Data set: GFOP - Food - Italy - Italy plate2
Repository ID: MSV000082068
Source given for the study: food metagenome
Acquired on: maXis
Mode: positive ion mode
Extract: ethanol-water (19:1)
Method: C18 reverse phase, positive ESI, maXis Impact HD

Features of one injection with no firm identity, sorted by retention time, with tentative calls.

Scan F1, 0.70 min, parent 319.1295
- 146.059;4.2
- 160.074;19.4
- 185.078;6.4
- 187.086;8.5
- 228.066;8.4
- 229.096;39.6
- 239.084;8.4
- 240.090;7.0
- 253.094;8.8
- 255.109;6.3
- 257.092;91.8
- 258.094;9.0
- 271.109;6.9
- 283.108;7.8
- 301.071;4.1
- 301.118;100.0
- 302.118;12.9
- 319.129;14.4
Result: Ion C16H19N2O5+, likely [M+H]+ of C16H18N2O5; structure open. Estimated probability 0.85.
Assigned peaks: 146.059 = C9H8NO+; 160.074 = C10H10NO+; 187.086 = C11H11N2O+; 228.066 = C13H10NO3+ (loss of C3H9NO2); 229.096 = C13H13N2O2+ (loss of C3H6O3); 257.092 = C14H13N2O3+ (loss of C2H6O2); 283.108 = C16H15N2O3+ (loss of 2 H2O); 301.118 = C16H17N2O4+ (loss of H2O); 319.129 = precursor

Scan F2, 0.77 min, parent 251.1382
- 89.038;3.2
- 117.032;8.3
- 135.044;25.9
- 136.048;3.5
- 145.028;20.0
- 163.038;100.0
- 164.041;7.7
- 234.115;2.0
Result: Likely Caffeoyl putrescin, NCCCCNC(=O)C=Cc1ccc(O)c(O)c1 (C13H18N2O3, [M+H]+). Likely class: Cinnamic acids and derivatives. Estimated probability 0.88.
Structure candidates for C13H18N2O3 [M+H]+, most likely first: Caffeoyl putrescin, NCCCCNC(=O)C=Cc1ccc(O)c(O)c1: 0.88; something else: 0.12
Assigned peaks: 117.032 = C8H5O+; 135.044 = C8H7O2+ from *C=Cc1ccc(O)c(O)c1; 163.038 = C9H7O3+ caffeoyl acylium

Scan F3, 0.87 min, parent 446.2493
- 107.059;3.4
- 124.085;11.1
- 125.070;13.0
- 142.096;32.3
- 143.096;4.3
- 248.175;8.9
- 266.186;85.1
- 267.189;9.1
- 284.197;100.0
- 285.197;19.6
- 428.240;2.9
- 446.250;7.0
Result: Ion C20H36N3O8+, likely [M+H]+ of C20H35N3O8; structure open. Estimated probability 0.80.
Assigned peaks: 124.085 = C6H10N3+; 125.070 = C6H9N2O+; 142.096 = C6H12N3O+; 248.175 = C14H22N3O+; 266.186 = C14H24N3O2+; 284.197 = C14H26N3O3+; 285.197 = C18H25N2O+; 446.250 = precursor

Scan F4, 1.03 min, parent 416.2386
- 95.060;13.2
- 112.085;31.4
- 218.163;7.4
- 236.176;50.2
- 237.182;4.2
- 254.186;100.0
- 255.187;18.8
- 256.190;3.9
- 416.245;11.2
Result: Ion C19H34N3O7+, likely [M+H]+ of C19H33N3O7; structure open. Estimated probability 0.81.
Assigned peaks: 95.060 = C5H7N2+; 112.085 = C5H10N3+; 218.163 = C13H20N3+

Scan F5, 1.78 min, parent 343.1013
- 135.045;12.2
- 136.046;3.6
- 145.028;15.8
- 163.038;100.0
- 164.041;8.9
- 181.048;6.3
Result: Tentatively Caffeic acid hexoside, O=C(C=Cc1ccc(O)c(O)c1)OC1OC(CO)C(O)C(O)C1O or a related isomer (C15H18O9, [M+H]+). Estimated probability 0.60.
Structure candidates for C15H18O9 [M+H]+, most likely first: Caffeic acid hexoside, O=C(C=Cc1ccc(O)c(O)c1)OC1OC(CO)C(O)C(O)C1O: 0.60; Caffeic acid 3-glucoside, O=C(O)C=Cc1ccc(O)c(OC2OC(CO)C(O)C(O)C2O)c1: 0.04; something else: 0.36
Assigned peaks: 145.028 = C9H5O2+; 163.038 = C9H7O3+; 181.048 = C9H9O4+

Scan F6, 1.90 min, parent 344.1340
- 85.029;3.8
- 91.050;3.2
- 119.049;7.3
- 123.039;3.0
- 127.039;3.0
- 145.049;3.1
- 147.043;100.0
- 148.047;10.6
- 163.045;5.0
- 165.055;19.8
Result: Tentatively Coumaroyl Hexoside, O=C(C=Cc1ccc(O)cc1)OC1OC(CO)C(O)C(O)C1O or a related isomer (C15H18O8, [M+NH4]+). Estimated probability 0.56.
Structure candidates for C15H18O8 [M+NH4]+, most likely first: Coumaroyl Hexoside, O=C(C=Cc1ccc(O)cc1)OC1OC(CO)C(O)C(O)C1O: 0.56; O=C(C=Cc1ccccc1O)OC1OC(CO)C(O)C(O)C1O: 0.05; O=C(C=Cc1ccc(O)cc1)OCC1OC(O)C(O)C(O)C1O: 0.04; O=C(O)C=Cc1ccc(OC2OC(CO)C(O)C(O)C2O)cc1: 0.04; something else: 0.31
Assigned peaks: 119.049 = C8H7O+; 147.043 = C9H7O2+; 165.055 = C9H9O3+

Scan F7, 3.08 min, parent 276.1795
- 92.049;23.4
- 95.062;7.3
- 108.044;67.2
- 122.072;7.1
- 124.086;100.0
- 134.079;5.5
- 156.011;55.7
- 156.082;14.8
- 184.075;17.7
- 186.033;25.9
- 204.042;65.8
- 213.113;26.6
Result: Fragments with one fitting formula: 124.086 C6H10N3+, 92.049 C6H6N+. No formula scored well. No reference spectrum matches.

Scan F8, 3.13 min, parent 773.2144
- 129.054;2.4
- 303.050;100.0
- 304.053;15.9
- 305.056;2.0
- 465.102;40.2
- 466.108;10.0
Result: Tentatively CC1OC(OCC2OC(Oc3cc(O)c4c(=O)c(OC5OC(CO)C(O)C(O)C5O)c(-c5ccc(O)c(O)c5)oc4c3)C(O)C(O)C2O)C(O)C(O)C1O or a related isomer (C33H40O21, [M+H]+). Likely class: Flavonoids. Estimated probability 0.53.
Assigned peaks: 303.050 = C15H11O7+; 465.102 = C21H21O12+

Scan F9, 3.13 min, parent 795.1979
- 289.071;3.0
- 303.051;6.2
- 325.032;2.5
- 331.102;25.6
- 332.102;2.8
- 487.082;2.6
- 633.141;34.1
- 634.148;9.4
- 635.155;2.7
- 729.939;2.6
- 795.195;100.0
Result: Tentatively CC1OC(OCC2OC(Oc3cc(O)c4c(=O)c(OC5OC(CO)C(O)C(O)C5O)c(-c5ccc(O)c(O)c5)oc4c3)C(O)C(O)C2O)C(O)C(O)C1O or a related isomer (C33H40O21, [M+Na]+). Likely class: Flavonoids. Estimated probability 0.52.
Assigned peaks: 289.071 = C15H13O6+; 331.102 = C14H19O9+; 633.141 = C27H30NaO16+; 795.195 = precursor

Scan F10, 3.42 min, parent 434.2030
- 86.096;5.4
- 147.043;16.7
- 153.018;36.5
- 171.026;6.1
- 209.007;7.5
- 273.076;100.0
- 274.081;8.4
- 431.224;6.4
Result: Fragments with one fitting formula: 86.096 C5H12N+. No formula scored well. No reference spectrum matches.

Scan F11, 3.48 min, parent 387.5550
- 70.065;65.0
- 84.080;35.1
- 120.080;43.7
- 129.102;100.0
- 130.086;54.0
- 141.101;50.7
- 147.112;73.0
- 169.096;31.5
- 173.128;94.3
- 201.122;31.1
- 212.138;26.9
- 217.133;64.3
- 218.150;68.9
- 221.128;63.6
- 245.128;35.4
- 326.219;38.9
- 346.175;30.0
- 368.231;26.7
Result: Fragments with one fitting formula: 147.112 C6H15N2O2+, 120.080 C8H10N+, 84.080 C5H10N+, 70.065 C4H8N+. No formula scored well. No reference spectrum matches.

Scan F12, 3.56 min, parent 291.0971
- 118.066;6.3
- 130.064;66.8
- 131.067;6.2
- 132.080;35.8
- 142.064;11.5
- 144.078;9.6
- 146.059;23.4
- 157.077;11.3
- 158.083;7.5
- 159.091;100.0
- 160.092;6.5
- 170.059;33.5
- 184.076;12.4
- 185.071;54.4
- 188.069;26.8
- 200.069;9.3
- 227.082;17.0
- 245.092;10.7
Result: [M+H]+ of C14H14N2O5; best candidate, uncertain: Malonyltryptophan, O=C(O)CC(=O)NC(Cc1c[nH]c2ccccc12)C(=O)O. Estimated probability 0.66.
Structure candidates for C14H14N2O5 [M+H]+, most likely first: Malonyltryptophan, O=C(O)CC(=O)NC(Cc1c[nH]c2ccccc12)C(=O)O: 0.66; something else: 0.34
Assigned peaks: 130.064 = C9H8N+; 132.080 = C9H10N+; 142.064 = C10H8N+; 146.059 = C9H8NO+; 159.091 = C10H11N2+; 170.059 = C11H8NO+; 184.076 = C12H10NO+; 185.071 = C11H9N2O+; 188.069 = C11H10NO2+; 200.069 = C12H10NO2+ (loss of C2H5NO3); 227.082 = C13H11N2O2+ (loss of CH2O2 + H2O); 245.092 = C13H13N2O3+ (loss of CH2O2)

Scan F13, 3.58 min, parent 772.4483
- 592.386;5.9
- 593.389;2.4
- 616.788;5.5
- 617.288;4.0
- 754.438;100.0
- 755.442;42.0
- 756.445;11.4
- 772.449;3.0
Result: Ion C39H66NO14+, likely [M+H]+ of C39H65NO14; structure open. Estimated probability 0.77.
Assigned peaks: 592.386 = C33H54NO8+; 754.438 = C39H64NO13+ (loss of H2O); 772.449 = precursor

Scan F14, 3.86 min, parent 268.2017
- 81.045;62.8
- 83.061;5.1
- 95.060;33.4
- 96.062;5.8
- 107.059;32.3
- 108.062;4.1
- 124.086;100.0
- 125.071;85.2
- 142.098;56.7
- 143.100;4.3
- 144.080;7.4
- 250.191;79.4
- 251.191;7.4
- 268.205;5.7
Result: [M+H]+ of C14H25N3O2; best candidate, uncertain: CCCCCCCC(=O)NC(CO)Cc1cnc[nH]1. Likely class: Fatty Acyls. Estimated probability 0.64.
Structure candidates for C14H25N3O2 [M+H]+, most likely first: CCCCCCCC(=O)NC(CO)Cc1cnc[nH]1: 0.64; something else: 0.36
Assigned peaks: 81.045 = C4H5N2+; 83.061 = C4H7N2+; 95.060 = C5H7N2+; 107.059 = C6H7N2+; 124.086 = C6H10N3+; 125.071 = C6H9N2O+; 142.098 = C6H12N3O+; 144.080 = C10H10N+; 250.191 = C14H24N3O+ (loss of H2O)

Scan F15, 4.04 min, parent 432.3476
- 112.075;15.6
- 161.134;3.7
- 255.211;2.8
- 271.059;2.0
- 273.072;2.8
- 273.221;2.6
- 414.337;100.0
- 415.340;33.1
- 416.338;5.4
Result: Tentatively CC1CNC2C(C)C3C(CC4C5CCC6CC(O)CCC6(C)C5CCC43C)OC2(O)C1 or a related isomer (C27H45NO3, [M+H]+). Likely class: Steroids and steroid derivatives. Estimated probability 0.51.
Structure candidates for C27H45NO3 [M+H]+, most likely first: CC1CNC2C(C)C3C(CC4C5CCC6CC(O)CCC6(C)C5CCC43C)OC2(O)C1: 0.35; CC1CNC2(CC1O)OC1CC3C4CCC5CC(O)CCC5(C)C4CCC3(C)C1C2C: 0.06; Peimine, CC1CCC2N(C1)CC1C3CC4C(CC(O)C5CC(O)CCC54C)C3CCC1C2(C)O: 0.03; something else: 0.56
Assigned peaks: 112.075 = C6H10NO+; 414.337 = C27H44NO2+ (loss of H2O)

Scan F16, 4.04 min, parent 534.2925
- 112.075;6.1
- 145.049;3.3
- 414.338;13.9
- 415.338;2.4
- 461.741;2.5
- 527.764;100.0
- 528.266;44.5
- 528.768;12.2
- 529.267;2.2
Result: Tentative composition C25H44NO11+. Some main peaks are unassigned, so the spectrum may be mixed.

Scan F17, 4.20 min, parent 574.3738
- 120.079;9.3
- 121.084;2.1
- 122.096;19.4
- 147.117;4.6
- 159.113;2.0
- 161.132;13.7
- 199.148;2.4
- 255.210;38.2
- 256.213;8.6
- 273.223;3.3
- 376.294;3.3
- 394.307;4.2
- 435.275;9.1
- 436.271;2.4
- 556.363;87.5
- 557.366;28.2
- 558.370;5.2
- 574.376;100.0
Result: Neutral losses: H2O to 556.363. Fragments with one fitting formula: 161.132 C12H17+, 147.117 C11H15+, 122.096 C8H12N+. No formula scored well. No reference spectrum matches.

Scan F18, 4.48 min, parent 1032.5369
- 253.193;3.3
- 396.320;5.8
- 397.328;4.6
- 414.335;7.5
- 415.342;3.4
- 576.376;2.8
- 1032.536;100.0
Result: Ion C50H82NO21+, likely [M+H]+ of C50H81NO21; structure open. Likely class: Steroids and steroid derivatives. Estimated probability 0.73.
Assigned peaks: 253.193 = C19H25+; 397.328 = C24H45O4+; 414.335 = C27H44NO2+; 415.342 = C24H47O5+; 576.376 = C29H54NO10+; 1032.536 = precursor

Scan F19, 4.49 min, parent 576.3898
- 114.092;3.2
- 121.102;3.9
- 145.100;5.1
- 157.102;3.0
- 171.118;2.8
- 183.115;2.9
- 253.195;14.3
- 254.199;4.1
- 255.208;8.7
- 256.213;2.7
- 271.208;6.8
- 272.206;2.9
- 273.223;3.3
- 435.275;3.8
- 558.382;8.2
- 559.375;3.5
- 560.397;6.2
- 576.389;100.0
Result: Tentative composition C33H54NO7+. The call may need more than this one scan.

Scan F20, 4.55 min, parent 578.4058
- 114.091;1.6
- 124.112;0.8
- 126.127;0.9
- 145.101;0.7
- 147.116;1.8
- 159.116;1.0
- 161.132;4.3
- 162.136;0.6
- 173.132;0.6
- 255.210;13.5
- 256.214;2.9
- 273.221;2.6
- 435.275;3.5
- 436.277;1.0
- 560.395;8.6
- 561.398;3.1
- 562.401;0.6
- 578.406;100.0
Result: Likely CC1CCC2(NC1)OC1CC3C4CCC5CC(OC6OC(CO)C(O)C(O)C6O)CCC5(C)C4CCC3(C)C1C2C or a close isomer (C33H55NO7, [M+H]+). Likely class: Steroids and steroid derivatives. Estimated probability 0.71.
Structure candidates for C33H55NO7 [M+H]+, most likely first: CC1CCC2(NC1)OC1CC3C4CCC5CC(OC6OC(CO)C(O)C(O)C6O)CCC5(C)C4CCC3(C)C1C2C: 0.71; something else: 0.29
Assigned peaks: 114.091 = C6H12NO+; 124.112 = C8H14N+; 126.127 = C8H16N+; 145.101 = C11H13+; 147.116 = C11H15+; 159.116 = C12H15+; 161.132 = C12H17+; 173.132 = C13H17+; 255.210 = C19H27+; 273.221 = C19H29O+; 435.275 = C25H39O6+; 560.395 = C33H54NO6+ (loss of H2O); 578.406 = precursor

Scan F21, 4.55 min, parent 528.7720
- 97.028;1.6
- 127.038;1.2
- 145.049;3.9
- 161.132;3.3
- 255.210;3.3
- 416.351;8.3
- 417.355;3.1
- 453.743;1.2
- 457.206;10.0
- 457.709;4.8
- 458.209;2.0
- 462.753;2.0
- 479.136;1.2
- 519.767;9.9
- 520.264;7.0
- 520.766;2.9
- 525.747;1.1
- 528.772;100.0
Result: Fragments with one fitting formula: 161.132 C12H17+. No formula scored well. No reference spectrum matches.

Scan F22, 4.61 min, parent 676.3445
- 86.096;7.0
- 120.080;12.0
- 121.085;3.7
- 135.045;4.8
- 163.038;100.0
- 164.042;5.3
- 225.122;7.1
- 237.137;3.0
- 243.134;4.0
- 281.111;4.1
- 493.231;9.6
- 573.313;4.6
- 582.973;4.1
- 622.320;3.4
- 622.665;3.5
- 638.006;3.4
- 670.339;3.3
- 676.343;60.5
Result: Fragments with one fitting formula: 120.080 C8H10N+, 86.096 C5H12N+. No formula scored well. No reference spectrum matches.

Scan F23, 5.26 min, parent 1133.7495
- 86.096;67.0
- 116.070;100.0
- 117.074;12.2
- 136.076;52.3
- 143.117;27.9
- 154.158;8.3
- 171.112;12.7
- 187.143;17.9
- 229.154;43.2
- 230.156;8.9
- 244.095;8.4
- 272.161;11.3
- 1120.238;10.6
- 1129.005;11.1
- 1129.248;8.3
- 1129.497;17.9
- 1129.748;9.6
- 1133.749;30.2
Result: Fragments with one fitting formula: 154.158 C10H20N+, 136.076 C8H10NO+, 116.070 C5H10NO2+, 86.096 C5H12N+. No formula scored well. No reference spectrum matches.

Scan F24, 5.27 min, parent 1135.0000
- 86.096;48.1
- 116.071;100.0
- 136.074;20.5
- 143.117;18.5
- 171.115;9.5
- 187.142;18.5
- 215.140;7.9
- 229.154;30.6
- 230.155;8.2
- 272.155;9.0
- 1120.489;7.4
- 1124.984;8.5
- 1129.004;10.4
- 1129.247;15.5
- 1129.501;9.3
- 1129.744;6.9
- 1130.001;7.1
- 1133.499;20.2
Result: Fragments with one fitting formula: 116.071 C5H10NO2+, 86.096 C5H12N+. No formula scored well. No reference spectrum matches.

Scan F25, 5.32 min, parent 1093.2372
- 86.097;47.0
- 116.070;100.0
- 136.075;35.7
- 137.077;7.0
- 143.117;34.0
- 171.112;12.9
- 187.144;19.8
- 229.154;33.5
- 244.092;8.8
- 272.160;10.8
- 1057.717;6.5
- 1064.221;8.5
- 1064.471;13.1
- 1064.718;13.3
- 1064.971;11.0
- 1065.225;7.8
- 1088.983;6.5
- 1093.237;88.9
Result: Fragments with one fitting formula: 116.070 C5H10NO2+, 86.097 C5H12N+. No formula scored well. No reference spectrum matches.
